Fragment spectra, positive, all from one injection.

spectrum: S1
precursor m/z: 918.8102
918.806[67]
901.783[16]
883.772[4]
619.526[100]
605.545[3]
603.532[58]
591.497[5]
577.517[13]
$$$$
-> Best ion formula, uncertain: C57H108NO7+. Eluted at 9.8 min.
Peak formulas, by exact mass: m/z 577.517 C37H69O4+; m/z 591.497 C37H67O5+; m/z 603.532 C39H71O4+; m/z 619.526 C39H71O5+; m/z 901.783 C57H105O7+ (NH3 lost); m/z 918.806 precursor

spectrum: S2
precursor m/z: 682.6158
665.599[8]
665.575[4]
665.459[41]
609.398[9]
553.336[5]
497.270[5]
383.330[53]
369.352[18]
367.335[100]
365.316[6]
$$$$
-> Likely the lipid CE 18:2;O (C45H76O3, [M+NH4]+). (p = 0.83). Eluted at 9.5 min.
Peak formulas, by exact mass: m/z 367.335 C27H43+; m/z 369.352 C27H45+; m/z 383.330 C27H43O+

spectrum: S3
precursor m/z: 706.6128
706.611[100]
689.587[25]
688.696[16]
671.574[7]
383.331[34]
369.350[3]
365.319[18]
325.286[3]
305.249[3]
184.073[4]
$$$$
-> Mass differences fit NH3 to 689.587, H2O + NH3 to 671.574. Eluted at 9.5 min.

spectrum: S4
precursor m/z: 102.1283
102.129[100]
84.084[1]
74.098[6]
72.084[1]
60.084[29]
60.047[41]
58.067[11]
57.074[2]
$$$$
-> Best ion formula, uncertain: C6H16N+. Possibly formed in the source. Eluted at 11.2 min.

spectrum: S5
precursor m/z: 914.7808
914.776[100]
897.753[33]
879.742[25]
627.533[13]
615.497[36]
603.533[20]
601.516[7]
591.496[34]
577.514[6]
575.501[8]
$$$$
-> Best ion formula, uncertain: C57H104NO7+. Eluted at 9.5 min.
Peak formulas, by exact mass: m/z 575.501 C37H67O4+; m/z 591.496 C37H67O5+; m/z 601.516 C39H69O4+; m/z 603.533 C39H71O4+; m/z 615.497 C39H67O5+; m/z 627.533 C41H71O4+; m/z 879.742 C57H99O6+ (H2O + NH3 lost); m/z 897.753 C57H101O7+ (NH3 lost); m/z 914.776 precursor

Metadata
Source: Homo sapiens
Strain: HuH-7_Lok
Genotype: mock
Dose: 200 uM
Method: positive mode QTOF
Time: 24 hours
Material: cells
Treatment: BSA-oleic acid
Medium: delipidated serum DMEM
Project: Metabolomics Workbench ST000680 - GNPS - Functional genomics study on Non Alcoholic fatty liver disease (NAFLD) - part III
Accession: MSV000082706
